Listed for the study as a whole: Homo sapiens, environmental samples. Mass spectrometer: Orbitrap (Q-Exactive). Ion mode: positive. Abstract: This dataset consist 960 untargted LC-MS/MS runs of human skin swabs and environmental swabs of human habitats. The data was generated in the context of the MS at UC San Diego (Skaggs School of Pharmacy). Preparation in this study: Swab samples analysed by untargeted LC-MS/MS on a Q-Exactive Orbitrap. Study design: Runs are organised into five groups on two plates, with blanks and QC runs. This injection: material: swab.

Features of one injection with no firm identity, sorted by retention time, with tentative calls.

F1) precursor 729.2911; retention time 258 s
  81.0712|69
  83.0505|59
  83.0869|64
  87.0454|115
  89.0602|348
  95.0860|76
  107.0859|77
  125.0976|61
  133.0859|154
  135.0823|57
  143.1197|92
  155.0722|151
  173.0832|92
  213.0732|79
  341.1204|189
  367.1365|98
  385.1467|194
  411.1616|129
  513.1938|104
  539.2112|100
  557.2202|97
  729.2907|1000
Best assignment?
Ion C32H50NaO17+, likely [M+Na]+ of C32H50O17; structure open. Class: Carboxylic acids and derivatives. (p = 0.86).
Peaks: 89.0602: C4H9O2+; 95.0860: C7H11+; 107.0859: C8H11+; 213.0732: C8H14NaO5+; 341.1204: C14H22NaO8+; 367.1365: C16H24NaO8+; 385.1467: C16H26NaO9+; 411.1616: C18H28NaO9+; 513.1938: C22H34NaO12+; 557.2202: C24H38NaO13+; 729.2907: C32H50NaO17+ (precursor)

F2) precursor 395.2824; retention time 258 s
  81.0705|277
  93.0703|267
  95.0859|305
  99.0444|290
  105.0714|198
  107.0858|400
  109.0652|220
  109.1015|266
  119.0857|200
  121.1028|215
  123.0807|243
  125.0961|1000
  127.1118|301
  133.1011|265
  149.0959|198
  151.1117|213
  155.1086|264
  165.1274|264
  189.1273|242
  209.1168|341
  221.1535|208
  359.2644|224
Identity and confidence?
Candidate ion formulas, none certain: C20H43O5S+ (score 0.56, explains 82%). Top candidate: [M+H]+ of C20H42O5S. Under C20H43O5S+: fragment formulas: 189.1273 C13H17O+, 165.1274 C11H17O+, 151.1117 C10H15O+, 149.0959 C10H13O+, 127.1118 C8H15O+, 119.0857 C9H11+, 109.1015 C8H13+, 109.0652 C7H9O+, 107.0858 C8H11+, 99.0444 C5H7O2+, 95.0859 C7H11+, 93.0703 C7H9+, 81.0705 C6H9+. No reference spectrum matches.

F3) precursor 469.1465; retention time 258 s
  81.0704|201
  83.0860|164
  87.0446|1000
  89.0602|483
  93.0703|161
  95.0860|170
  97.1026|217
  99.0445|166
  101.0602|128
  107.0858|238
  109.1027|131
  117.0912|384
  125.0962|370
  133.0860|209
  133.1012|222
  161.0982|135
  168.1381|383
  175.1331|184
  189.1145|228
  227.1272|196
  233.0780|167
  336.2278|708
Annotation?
Fragments with one fitting formula: 117.0912 C6H13O2+, 107.0858 C8H11+, 101.0602 C5H9O2+, 99.0445 C5H7O2+, 95.0860 C7H11+, 93.0703 C7H9+, 89.0602 C4H9O2+, 87.0446 C4H7O2+, 83.0860 C6H11+, 81.0704 C6H9+. Possible markers: 89.0602 (polyethylene glycol unit). No formula scored well. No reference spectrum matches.

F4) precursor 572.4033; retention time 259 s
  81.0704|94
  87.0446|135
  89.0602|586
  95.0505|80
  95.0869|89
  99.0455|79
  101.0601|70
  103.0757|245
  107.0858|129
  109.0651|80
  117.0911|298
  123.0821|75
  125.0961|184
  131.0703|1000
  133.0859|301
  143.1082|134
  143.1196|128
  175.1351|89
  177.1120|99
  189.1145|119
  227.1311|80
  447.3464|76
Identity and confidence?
Ion formula probably C27H58NO11+. A better scan would help confirm this. (p = 0.72).
Peaks: 81.0704: C6H9+; 87.0446: C4H7O2+; 89.0602: C4H9O2+; 101.0601: C5H9O2+; 103.0757: C5H11O2+; 107.0858: C8H11+; 109.0651: C7H9O+; 117.0911: C6H13O2+; 131.0703: C6H11O3+; 177.1120: C8H17O4+; 189.1145: C12H15NO+•
Possible structures for C27H54O11 [M+NH4]+ (probability): CC(O)COC(C)COC(C)COC(C)COC(C)COC(C)COC(C)COC(C)COC(C)C(=O)O (in silico) 0.13; CC(O)COC(C)COC(C)COC(C)C(=O)OC(C)COC(C)COC(C)COC(C)COC(C)CO 0.04; other 0.83

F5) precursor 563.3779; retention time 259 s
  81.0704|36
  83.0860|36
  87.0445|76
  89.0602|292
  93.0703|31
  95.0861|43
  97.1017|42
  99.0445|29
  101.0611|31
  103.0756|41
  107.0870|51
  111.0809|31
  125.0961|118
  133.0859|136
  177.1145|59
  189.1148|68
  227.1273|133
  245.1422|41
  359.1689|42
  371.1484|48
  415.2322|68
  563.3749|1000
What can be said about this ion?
Ion formula probably C27H56NaO10+. Another ion of the same compound would help confirm this. (p = 0.60).
Peaks: 81.0704: C6H9+; 83.0860: C6H11+; 87.0445: C4H7O2+; 89.0602: C4H9O2+; 93.0703: C7H9+; 95.0861: C7H11+; 97.1017: C7H13+; 99.0445: C5H7O2+; 103.0756: C5H11O2+; 111.0809: C7H11O+; 227.1273: C12H19O4+; 563.3749: C27H56NaO10+ (precursor)

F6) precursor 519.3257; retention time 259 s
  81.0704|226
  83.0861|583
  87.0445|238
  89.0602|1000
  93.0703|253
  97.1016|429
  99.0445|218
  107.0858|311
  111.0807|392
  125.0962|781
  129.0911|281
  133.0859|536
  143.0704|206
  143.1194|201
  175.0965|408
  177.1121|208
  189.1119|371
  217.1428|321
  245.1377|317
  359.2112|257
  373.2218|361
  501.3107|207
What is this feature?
Fragments with one fitting formula: 143.0704 C7H11O3+, 111.0807 C7H11O+, 107.0858 C8H11+, 99.0445 C5H7O2+, 97.1016 C7H13+, 93.0703 C7H9+, 89.0602 C4H9O2+, 87.0445 C4H7O2+, 83.0861 C6H11+, 81.0704 C6H9+. Possible markers: 89.0602 (polyethylene glycol unit). Candidate ion formulas, none certain: C25H47N2O9+ (score 0.13, explains 92%). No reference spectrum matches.

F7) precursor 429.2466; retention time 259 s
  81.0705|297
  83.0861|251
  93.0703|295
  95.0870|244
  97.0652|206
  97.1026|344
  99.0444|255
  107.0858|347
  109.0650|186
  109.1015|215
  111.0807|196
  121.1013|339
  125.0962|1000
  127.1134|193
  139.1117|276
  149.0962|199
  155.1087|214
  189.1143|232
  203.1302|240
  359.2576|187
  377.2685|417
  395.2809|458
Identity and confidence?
Ion formula C22H37O8+; adduct and structure open. A better scan would help confirm this. (p = 0.96).
Peaks: 81.0705: C6H9+; 83.0861: C6H11+; 93.0703: C7H9+; 97.0652: C6H9O+; 99.0444: C5H7O2+; 107.0858: C8H11+; 109.0650: C7H9O+; 109.1015: C8H13+; 111.0807: C7H11O+; 121.1013: C9H13+; 139.1117: C9H15O+; 149.0962: C10H13O+

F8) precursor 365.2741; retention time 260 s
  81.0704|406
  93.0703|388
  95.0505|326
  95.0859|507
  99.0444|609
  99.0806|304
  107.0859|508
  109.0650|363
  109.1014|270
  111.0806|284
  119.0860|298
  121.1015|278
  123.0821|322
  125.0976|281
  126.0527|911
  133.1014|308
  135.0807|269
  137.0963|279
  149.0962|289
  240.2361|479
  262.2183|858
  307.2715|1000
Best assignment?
Fragments with one fitting formula: 137.0963 C9H13O+, 121.1015 C9H13+, 119.0860 C9H11+, 111.0806 C7H11O+, 109.1014 C8H13+, 109.0650 C7H9O+, 107.0859 C8H11+, 99.0806 C6H11O+, 99.0444 C5H7O2+, 95.0859 C7H11+, 93.0703 C7H9+, 81.0704 C6H9+. No formula scored well. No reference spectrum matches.

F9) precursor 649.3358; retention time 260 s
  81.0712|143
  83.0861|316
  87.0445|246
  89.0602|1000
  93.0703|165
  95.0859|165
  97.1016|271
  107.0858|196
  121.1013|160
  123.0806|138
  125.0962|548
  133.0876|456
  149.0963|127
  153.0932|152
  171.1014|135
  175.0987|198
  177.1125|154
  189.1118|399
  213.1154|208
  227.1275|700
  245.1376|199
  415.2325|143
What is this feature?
Fragments with one fitting formula: 149.0963 C10H13O+, 121.1013 C9H13+, 107.0858 C8H11+, 97.1016 C7H13+, 95.0859 C7H11+, 93.0703 C7H9+, 89.0602 C4H9O2+, 87.0445 C4H7O2+, 83.0861 C6H11+. Possible markers: 89.0602 (polyethylene glycol unit). No formula scored well. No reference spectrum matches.

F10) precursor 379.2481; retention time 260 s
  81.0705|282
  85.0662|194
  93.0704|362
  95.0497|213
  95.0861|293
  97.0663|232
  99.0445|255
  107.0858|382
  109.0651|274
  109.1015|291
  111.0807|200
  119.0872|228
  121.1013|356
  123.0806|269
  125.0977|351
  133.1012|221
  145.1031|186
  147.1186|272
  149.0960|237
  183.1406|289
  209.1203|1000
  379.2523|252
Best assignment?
Ion C22H35O5+, likely [M+H]+ of C22H34O5; structure open.

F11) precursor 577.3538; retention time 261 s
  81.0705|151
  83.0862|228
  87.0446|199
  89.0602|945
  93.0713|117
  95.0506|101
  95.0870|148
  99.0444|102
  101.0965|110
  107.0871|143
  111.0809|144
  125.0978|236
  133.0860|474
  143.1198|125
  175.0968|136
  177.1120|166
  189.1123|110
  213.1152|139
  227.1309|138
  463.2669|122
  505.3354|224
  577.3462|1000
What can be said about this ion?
Fragments with one fitting formula: 111.0809 C7H11O+, 101.0965 C6H13O+, 99.0444 C5H7O2+, 89.0602 C4H9O2+, 87.0446 C4H7O2+, 83.0862 C6H11+, 81.0705 C6H9+. Possible markers: 89.0602 (polyethylene glycol unit). No formula scored well. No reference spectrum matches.

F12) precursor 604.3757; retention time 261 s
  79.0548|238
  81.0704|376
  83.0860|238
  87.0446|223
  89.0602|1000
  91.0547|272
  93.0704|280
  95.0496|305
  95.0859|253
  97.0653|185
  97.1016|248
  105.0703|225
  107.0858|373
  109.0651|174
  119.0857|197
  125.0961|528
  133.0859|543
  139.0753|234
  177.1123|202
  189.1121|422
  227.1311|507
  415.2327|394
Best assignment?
Fragments with one fitting formula: 119.0857 C9H11+, 109.0651 C7H9O+, 107.0858 C8H11+, 105.0703 C8H9+, 97.1016 C7H13+, 97.0653 C6H9O+, 95.0859 C7H11+, 95.0496 C6H7O+, 93.0704 C7H9+, 91.0547 C7H7+, 89.0602 C4H9O2+, 87.0446 C4H7O2+, 83.0860 C6H11+, 81.0704 C6H9+, 79.0548 C6H7+. Possible markers: 91.0547 (benzyl or tropylium), 89.0602 (polyethylene glycol unit). No formula scored well. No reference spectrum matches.

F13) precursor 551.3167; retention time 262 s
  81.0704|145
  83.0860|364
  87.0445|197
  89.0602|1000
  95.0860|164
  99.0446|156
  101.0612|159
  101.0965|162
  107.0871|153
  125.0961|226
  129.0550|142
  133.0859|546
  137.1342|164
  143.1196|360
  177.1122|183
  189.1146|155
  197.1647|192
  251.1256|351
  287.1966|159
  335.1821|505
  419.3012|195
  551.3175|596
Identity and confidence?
Fragments with one fitting formula: 129.0550 C6H9O3+, 101.0965 C6H13O+, 99.0446 C5H7O2+, 95.0860 C7H11+, 89.0602 C4H9O2+, 87.0445 C4H7O2+, 83.0860 C6H11+, 81.0704 C6H9+. Possible markers: 89.0602 (polyethylene glycol unit). Candidate ion formulas, none certain: C25H47N2O11+ (score 0.30, explains 76%). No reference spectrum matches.

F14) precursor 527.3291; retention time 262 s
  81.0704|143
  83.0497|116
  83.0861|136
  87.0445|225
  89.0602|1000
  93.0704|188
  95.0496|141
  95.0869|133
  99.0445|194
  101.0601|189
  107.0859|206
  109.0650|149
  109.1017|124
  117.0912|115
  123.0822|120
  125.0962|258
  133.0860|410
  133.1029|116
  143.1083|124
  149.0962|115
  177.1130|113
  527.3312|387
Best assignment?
Fragments with one fitting formula: 117.0912 C6H13O2+, 109.1017 C8H13+, 109.0650 C7H9O+, 107.0859 C8H11+, 101.0601 C5H9O2+, 99.0445 C5H7O2+, 95.0496 C6H7O+, 93.0704 C7H9+, 89.0602 C4H9O2+, 87.0445 C4H7O2+, 83.0861 C6H11+, 83.0497 C5H7O+, 81.0704 C6H9+. Possible markers: 89.0602 (polyethylene glycol unit). No formula scored well. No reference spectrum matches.

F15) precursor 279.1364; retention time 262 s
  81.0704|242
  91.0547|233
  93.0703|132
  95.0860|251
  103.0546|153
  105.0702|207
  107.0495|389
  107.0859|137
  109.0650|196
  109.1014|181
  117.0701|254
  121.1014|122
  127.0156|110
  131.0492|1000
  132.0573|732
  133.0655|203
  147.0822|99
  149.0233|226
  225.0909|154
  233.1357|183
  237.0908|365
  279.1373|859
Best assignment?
Ion formula probably C19H19O2+. (p = 0.68).
Peaks: 81.0704: C6H9+; 91.0547: C7H7+; 93.0703: C7H9+; 95.0860: C7H11+; 103.0546: C8H7+; 105.0702: C8H9+; 107.0495: C7H7O+; 107.0859: C8H11+; 109.0650: C7H9O+; 109.1014: C8H13+; 117.0701: C9H9+; 121.1014: C9H13+; 131.0492: C9H7O+; 132.0573: C9H8O+•; 133.0655: C9H9O+; 225.0909: C15H13O2+ (loss of C4H6); 237.0908: C16H13O2+ (loss of C3H6); 279.1373: C19H19O2+ (precursor)

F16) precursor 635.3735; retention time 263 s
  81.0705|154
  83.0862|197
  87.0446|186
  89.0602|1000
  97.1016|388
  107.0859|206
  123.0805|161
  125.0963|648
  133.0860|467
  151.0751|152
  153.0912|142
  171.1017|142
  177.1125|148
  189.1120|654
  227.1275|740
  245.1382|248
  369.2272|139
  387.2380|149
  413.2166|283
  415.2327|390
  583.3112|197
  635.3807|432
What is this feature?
Fragments with one fitting formula: 107.0859 C8H11+, 97.1016 C7H13+, 89.0602 C4H9O2+, 87.0446 C4H7O2+, 83.0862 C6H11+, 81.0705 C6H9+. Possible markers: 89.0602 (polyethylene glycol unit). No formula scored well. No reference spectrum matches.

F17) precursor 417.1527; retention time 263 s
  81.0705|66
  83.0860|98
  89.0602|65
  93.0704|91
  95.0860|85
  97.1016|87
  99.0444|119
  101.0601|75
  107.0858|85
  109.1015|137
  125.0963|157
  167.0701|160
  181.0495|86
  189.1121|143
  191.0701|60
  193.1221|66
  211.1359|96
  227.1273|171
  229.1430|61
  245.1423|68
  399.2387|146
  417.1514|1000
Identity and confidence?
Ion C20H26NaO8+, likely [M+Na]+ of C20H26O8; structure open. Another ion of the same compound would help confirm this. (p = 0.89).
Peaks: 81.0705: C6H9+; 83.0860: C6H11+; 89.0602: C4H9O2+; 93.0704: C7H9+; 95.0860: C7H11+; 97.1016: C7H13+; 99.0444: C5H7O2+; 101.0601: C5H9O2+; 107.0858: C8H11+; 109.1015: C8H13+; 167.0701: C9H11O3+; 181.0495: C9H9O4+; 189.1121: C9H17O4+; 191.0701: C11H11O3+; 193.1221: C12H17O2+; 227.1273: C12H19O4+; 229.1430: C12H21O4+; 417.1514: C20H26NaO8+ (precursor)

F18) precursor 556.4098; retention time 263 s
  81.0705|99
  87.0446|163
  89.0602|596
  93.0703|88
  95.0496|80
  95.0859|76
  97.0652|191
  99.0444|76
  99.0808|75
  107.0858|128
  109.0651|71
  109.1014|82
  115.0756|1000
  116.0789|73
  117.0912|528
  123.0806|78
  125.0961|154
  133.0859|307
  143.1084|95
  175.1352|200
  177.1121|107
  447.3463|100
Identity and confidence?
Fragments with one fitting formula: 117.0912 C6H13O2+, 115.0756 C6H11O2+, 109.1014 C8H13+, 109.0651 C7H9O+, 107.0858 C8H11+, 99.0808 C6H11O+, 99.0444 C5H7O2+, 97.0652 C6H9O+, 95.0859 C7H11+, 95.0496 C6H7O+, 93.0703 C7H9+, 89.0602 C4H9O2+, 87.0446 C4H7O2+, 81.0705 C6H9+. Possible markers: 89.0602 (polyethylene glycol unit). No formula scored well. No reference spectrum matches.

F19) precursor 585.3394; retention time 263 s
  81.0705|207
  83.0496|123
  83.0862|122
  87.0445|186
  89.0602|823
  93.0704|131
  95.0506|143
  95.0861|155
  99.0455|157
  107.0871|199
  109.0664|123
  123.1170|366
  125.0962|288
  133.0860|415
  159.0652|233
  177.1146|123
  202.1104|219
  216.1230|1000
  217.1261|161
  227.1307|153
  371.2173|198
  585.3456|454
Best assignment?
Fragments with one fitting formula: 123.1170 C9H15+, 95.0861 C7H11+, 93.0704 C7H9+, 89.0602 C4H9O2+, 87.0445 C4H7O2+, 83.0862 C6H11+, 83.0496 C5H7O+, 81.0705 C6H9+. Possible markers: 89.0602 (polyethylene glycol unit). No formula scored well. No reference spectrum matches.

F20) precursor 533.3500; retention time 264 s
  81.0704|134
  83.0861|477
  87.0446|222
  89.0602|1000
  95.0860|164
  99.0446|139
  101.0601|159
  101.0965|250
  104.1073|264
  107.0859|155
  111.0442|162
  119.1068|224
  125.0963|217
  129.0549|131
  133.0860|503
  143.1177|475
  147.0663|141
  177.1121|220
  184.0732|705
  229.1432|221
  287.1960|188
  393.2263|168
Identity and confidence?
Fragments with one fitting formula: 129.0549 C6H9O3+, 119.1068 C6H15O2+, 111.0442 C6H7O2+, 107.0859 C8H11+, 104.1073 C5H14NO+, 101.0965 C6H13O+, 101.0601 C5H9O2+, 99.0446 C5H7O2+, 95.0860 C7H11+, 89.0602 C4H9O2+, 87.0446 C4H7O2+, 83.0861 C6H11+, 81.0704 C6H9+. Possible markers: 104.1073 (choline), 89.0602 (polyethylene glycol unit). No formula scored well. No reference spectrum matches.

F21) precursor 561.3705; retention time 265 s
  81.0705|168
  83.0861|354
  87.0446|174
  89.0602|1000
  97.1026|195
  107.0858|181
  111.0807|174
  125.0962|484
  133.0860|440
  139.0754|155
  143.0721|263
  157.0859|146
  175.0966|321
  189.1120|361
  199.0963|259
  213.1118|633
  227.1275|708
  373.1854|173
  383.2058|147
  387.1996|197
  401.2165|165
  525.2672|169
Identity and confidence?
Fragments with one fitting formula: 111.0807 C7H11O+, 107.0858 C8H11+, 89.0602 C4H9O2+, 87.0446 C4H7O2+, 83.0861 C6H11+, 81.0705 C6H9+. Possible markers: 89.0602 (polyethylene glycol unit). No formula scored well. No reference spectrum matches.

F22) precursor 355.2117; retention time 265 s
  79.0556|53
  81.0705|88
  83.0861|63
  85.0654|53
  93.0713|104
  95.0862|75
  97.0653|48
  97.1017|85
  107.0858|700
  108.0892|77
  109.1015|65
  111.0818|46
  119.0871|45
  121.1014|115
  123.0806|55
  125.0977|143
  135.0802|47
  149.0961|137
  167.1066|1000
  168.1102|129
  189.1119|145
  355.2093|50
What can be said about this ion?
Ion C19H31O6+, likely [M+H]+ of C19H30O6; structure open. (p = 0.86).
Peaks: 81.0705: C6H9+; 83.0861: C6H11+; 85.0654: C5H9O+; 95.0862: C7H11+; 97.0653: C6H9O+; 97.1017: C7H13+; 107.0858: C8H11+; 109.1015: C8H13+; 121.1014: C9H13+; 149.0961: C10H13O+; 167.1066: C10H15O2+; 189.1119: C9H17O4+; 355.2093: C19H31O6+ (precursor)
